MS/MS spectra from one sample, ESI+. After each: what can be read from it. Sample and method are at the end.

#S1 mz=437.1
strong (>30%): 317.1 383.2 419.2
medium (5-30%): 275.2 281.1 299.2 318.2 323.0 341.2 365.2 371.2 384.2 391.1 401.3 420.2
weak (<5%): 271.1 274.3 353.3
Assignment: Best ion formula, uncertain: C21H25O10+. This spectrum alone may not be enough to confirm it. The spectrum may be mixed. Observed at 18.1 min. Energy setting: 35.

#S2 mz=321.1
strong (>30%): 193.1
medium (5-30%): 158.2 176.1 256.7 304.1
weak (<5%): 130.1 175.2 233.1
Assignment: Likely multiply charged ion. This ion alone may not settle the call. Observed at 7.0 min. Energy setting: 35.

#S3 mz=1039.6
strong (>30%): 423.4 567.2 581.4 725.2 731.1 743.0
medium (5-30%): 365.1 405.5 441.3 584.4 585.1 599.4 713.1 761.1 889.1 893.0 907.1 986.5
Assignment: Likely multiply charged ion. This ion alone may not settle the call. Observed at 33.6 min. Energy setting: 35.

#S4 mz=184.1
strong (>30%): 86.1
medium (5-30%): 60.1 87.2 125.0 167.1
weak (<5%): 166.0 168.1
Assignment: Best ion formula, uncertain: C5H15NO4P+. This spectrum alone may not be enough to confirm it. Observed at 5.9 min. Energy setting: 35.

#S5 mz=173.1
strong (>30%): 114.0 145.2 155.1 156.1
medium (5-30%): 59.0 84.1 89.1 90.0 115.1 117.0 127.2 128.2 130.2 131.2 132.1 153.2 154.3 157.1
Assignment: Best ion formula, uncertain: C8H17N2O2+. This spectrum alone may not be enough to confirm it. The spectrum may be mixed. Observed at 11.6 min. Energy setting: 35.

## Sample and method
Study organism: Glycine max
Instrument: LTQ-FT (Thermo Fisher Scientific)
Sample metadata: tissue: green seed; organism: Glycine max; cultivar: Kamogawashichiri
Study: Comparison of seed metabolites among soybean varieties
